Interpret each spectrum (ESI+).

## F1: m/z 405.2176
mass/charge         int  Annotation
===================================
     71.085          93    C5H11+
    265.061         926 C13H14O4P+
    266.064         170
    335.139        1000 C18H24O4P+
    336.142         292
    405.217         325 C23H34O4P+ precursor
Interpretation: C23H34O4P+; most likely C23H33O4P as [M+H]+. No structure assigned. Likely class: Organic phosphoric acids and derivatives. It comes off at 636 s.
Chance of each structure for C23H33O4P [M+H]+: CCC(C)(C)c1ccc(OP(=O)(OC)Oc2ccc(C(C)(C)CC)cc2)cc1 (in silico), p=0.17; none of these, p=0.83

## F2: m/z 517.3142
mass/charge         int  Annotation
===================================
    207.136          60 C13H19O2+
    209.116         434 C12H17O3+
    237.111        1000 C13H17O4+
    293.173          74 C17H25O4+
    443.273          41
    461.249         161 C26H37O7+
Interpretation: C30H45O7+; most likely C30H44O7 as [M+H]+. No structure assigned. It comes off at 631 s.

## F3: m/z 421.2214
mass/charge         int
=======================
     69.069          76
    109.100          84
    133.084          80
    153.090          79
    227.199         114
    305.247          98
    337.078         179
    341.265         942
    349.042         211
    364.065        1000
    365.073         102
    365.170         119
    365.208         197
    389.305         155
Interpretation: The ion is C18H38NaO7S+. A better scan would help confirm this. It comes off at 652 s.

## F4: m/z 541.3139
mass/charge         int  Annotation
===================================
     89.059         115
    133.085         124
    267.063          98 C16H11O4+
    299.089         216 C17H15O5+
    309.074         244
    323.125         244 C20H19O4+
    341.100         726 C19H17O6+
    355.152        1000 C21H23O5+
    365.136         293
    369.167         103 C22H25O5+
    397.162         888 C23H25O6+
    429.187          87 C24H29O7+
    485.248         272
    541.309         365 C32H45O7+ precursor
Interpretation: C32H45O7+; most likely C32H44O7 as [M+H]+. No structure assigned. It comes off at 645 s.

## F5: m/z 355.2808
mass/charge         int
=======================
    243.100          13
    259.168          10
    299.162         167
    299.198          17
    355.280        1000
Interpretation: Ion formula probably C19H40NaO4+. This ion alone may not settle the call. It comes off at 624 s.

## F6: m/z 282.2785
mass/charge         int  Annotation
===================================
     83.085         142    C6H11+
     95.085         115    C7H11+
     97.100         206    C7H13+
    109.100         102    C8H13+
    111.116         144    C8H15+
    114.091         135  C6H12NO+
    121.101          95    C9H13+
    128.106         119  C7H14NO+
    135.116         144   C10H15+
    149.132         142   C11H17+
    163.147          93
    247.241         431   C18H31+
    265.251         351  C18H33O+
    282.278        1000 C18H36NO+ precursor
Interpretation: Tentatively the lipid FA 18:1 amide (C18H35NO, [M+H]+). It comes off at 634 s.

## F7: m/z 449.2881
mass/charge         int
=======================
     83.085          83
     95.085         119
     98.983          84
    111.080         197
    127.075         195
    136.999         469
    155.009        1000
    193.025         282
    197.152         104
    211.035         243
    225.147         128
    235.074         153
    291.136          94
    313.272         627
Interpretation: Ion formula probably C26H41O6+. A better scan would help confirm this. It comes off at 644 s.

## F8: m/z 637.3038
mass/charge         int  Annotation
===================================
    147.116          74   C11H15+
    184.072          59
    237.111          32
    239.047          67
    295.107          44 C15H20O4P+
    337.022         274 C11H15O8P2+
    393.084         462 C15H23O8P2+
    441.261          31
    469.116         142
    525.176         751 C25H35O8P2+
    581.238        1000 C29H43O8P2+
Interpretation: [M+H]+ of C33H50O8P2; best candidate, uncertain: CC(C)(C)c1ccc(OP2(=O)OCC3(CO2)COP(=O)(Oc2ccc(C(C)(C)C)cc2C(C)(C)C)OC3)c(C(C)(C)C)c1. It comes off at 630 s.
Chance of each structure for C33H50O8P2 [M+H]+: CC(C)(C)c1ccc(OP2(=O)OCC3(CO2)COP(=O)(Oc2ccc(C(C)(C)C)cc2C(C)(C)C)OC3)c(C(C)(C)C)c1, p=0.64; none of these, p=0.36

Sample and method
Source given for the study: environmental samples
Acquired on: LTQ Orbitrap Elite
Material: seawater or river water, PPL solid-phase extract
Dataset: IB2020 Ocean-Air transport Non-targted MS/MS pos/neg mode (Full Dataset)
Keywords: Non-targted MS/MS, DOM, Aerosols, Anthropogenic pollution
